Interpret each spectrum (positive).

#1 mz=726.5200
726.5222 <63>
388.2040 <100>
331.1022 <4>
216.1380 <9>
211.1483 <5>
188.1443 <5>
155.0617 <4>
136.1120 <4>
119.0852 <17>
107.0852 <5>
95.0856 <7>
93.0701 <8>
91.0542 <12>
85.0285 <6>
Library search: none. No formula scored well. Fragments with one fitting formula: 119.0852 C9H11+, 107.0852 C8H11+, 95.0856 C7H11+, 93.0701 C7H9+, 91.0542 C7H7+, 85.0285 C4H5O2+. RT = 619 s

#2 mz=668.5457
601.4827 <100> <C38H65O5+ loss of CH9NO2>
307.2998 <22> <C21H39O+>
295.1899 <21> <C17H27O4+>
277.1798 <62> <C17H25O3+>
249.1853 <13> <C16H25O2+>
231.1740 <19> <C16H23O+>
137.0596 <78> <C8H9O2+>
111.1168 <26> <C8H15+>
109.1010 <13> <C8H13+>
97.1012 <34> <C7H13+>
95.0854 <28> <C7H11+>
85.1011 <14> <C6H13+>
83.0856 <38> <C6H11+>
81.0701 <21> <C6H9+>
Best ion formula, uncertain: C39H74NO7+. Confidence 0.79. RT = 638 s

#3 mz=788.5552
788.5530 <40> <precursor>
729.4813 <100> <C41H71NaO7P+ loss of C3H9N>
605.4898 <39>
583.5068 <6>
474.4659 <5>
348.0789 <5>
184.0736 <10>
146.9818 <57> <C2H5NaO4P+>
105.0703 <4> <C8H9+>
86.0966 <36> <C5H12N+>
85.1013 <14> <C6H13+>
C44H80NNaO7P+; most likely C44H80NO7P as [M+Na]+. No structure assigned. Confidence 0.89. RT = 824 s

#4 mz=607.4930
607.4902 <23> <precursor>
295.1908 <10> <C17H27O4+>
281.2835 <5> <C19H37O+>
277.1799 <36> <C17H25O3+>
231.1740 <7> <C16H23O+>
225.2579 <7> <C16H33+>
203.1798 <5> <C15H23+>
155.1791 <5> <C11H23+>
137.0598 <25> <C8H9O2+>
113.1326 <7> <C8H17+>
111.0442 <6> <C6H7O2+>
99.1168 <14> <C7H15+>
97.1012 <5> <C7H13+>
85.1013 <100> <C6H13+>
Best ion formula, uncertain: C37H67O6+. Confidence 0.53. RT = 634 s

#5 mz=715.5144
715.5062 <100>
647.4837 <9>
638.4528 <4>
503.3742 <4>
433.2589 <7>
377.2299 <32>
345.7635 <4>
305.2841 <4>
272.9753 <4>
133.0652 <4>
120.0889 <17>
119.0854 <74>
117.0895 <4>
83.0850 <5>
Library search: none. No formula scored well. Fragments with one fitting formula: 119.0854 C9H11+, 83.0850 C6H11+. RT = 635 s

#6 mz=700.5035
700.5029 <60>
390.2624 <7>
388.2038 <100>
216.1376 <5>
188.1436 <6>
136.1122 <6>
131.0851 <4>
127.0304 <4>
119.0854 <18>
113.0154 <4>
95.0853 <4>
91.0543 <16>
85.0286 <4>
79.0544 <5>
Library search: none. No formula scored well. Fragments with one fitting formula: 136.1122 C9H14N+, 119.0854 C9H11+, 91.0543 C7H7+, 79.0544 C6H7+. RT = 617 s

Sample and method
Species: Tunicata
Acquired on: 6545 Q-TOF LC/MS
Preparation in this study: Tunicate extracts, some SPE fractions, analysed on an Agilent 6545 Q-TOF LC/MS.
Material: tunicate
Method: Agilent 6545 Q-TOF LC/MS
Title: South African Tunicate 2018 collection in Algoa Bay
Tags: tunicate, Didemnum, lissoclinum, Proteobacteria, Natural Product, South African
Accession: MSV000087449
